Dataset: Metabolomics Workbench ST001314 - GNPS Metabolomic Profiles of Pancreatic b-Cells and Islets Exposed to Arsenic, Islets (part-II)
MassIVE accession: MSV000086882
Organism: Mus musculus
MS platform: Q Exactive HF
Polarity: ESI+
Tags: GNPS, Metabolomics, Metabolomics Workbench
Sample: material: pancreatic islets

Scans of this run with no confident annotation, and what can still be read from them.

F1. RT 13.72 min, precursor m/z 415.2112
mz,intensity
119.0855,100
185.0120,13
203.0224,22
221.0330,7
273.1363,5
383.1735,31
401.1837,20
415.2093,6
Best ion formula, uncertain: C24H31O6+.
Peak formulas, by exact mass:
119.0855 = C9H11+
415.2093 = C24H31O6+ (precursor)

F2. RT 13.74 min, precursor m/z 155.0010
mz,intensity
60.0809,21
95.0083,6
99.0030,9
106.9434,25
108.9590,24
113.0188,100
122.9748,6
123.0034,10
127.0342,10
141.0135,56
Neutral losses: C2H6O to 108.9590.

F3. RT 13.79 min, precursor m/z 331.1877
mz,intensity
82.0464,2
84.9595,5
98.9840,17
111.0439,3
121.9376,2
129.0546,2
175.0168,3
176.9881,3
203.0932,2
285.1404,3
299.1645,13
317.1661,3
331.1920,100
No confident match or formula.

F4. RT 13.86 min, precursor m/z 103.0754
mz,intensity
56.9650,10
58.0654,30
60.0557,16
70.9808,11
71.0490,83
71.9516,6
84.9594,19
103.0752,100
Ion C5H11O2+, likely [M+H]+ of C5H10O2; structure open.

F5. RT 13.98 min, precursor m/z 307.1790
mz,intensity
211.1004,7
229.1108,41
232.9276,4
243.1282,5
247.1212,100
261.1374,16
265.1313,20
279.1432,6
Reads as metal adduct ion.

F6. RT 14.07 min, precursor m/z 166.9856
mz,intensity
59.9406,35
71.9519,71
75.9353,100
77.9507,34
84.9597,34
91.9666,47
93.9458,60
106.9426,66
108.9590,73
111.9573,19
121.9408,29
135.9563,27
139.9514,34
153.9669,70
Reads as inorganic or metal-containing ion.

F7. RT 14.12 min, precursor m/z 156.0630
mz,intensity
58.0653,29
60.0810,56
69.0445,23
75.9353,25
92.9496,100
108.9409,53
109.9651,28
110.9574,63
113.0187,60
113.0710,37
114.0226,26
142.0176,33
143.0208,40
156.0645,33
Ion formula C5H11NNaO3+; adduct and structure open. This ion alone may not settle the call. Much of the strong signal is not assigned to this ion.

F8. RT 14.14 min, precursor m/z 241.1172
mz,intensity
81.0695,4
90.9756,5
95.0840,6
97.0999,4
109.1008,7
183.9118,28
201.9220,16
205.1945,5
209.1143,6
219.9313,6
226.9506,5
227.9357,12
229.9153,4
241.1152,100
No annotation.

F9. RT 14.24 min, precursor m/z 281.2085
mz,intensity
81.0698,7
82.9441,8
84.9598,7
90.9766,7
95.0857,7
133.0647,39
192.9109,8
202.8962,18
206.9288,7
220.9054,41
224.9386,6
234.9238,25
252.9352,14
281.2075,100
No annotation.

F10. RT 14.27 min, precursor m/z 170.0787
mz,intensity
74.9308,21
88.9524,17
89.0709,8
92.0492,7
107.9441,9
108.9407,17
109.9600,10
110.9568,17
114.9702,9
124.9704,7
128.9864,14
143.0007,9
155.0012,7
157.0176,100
Best ion formula, uncertain: C6H13NNaO3+. This ion alone may not settle the call. Much of the strong signal is not assigned to this ion.

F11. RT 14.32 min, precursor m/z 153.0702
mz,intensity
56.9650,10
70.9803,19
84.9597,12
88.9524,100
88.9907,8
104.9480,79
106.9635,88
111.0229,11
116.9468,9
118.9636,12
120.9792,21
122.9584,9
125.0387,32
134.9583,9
Neutral losses: C2H4 to 125.0387, C3H6 to 111.0229.

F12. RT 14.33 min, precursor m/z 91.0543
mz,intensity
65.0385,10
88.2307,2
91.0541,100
Ion formula C7H7+; adduct and structure open. Possibly formed in the source.
Peak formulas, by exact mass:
65.0385 = C5H5+ loss of C2H2
91.0541 = C7H7+ (precursor)

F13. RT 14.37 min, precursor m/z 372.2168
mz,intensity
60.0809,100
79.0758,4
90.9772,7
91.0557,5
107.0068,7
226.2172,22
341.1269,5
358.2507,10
Candidate ion formulas, none certain: C22H30NO4+ (score 0.30, explains 34%).

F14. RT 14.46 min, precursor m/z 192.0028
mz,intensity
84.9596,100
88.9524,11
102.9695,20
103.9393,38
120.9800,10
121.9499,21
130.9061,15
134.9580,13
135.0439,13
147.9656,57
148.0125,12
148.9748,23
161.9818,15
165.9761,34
Reads as inorganic or metal-containing ion.

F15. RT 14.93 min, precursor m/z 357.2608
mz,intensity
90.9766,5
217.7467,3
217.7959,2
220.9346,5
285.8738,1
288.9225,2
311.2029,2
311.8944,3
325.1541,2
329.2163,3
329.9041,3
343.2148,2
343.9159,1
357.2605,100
Ion formula C18H38NaO5+; adduct and structure open. This ion alone may not settle the call.
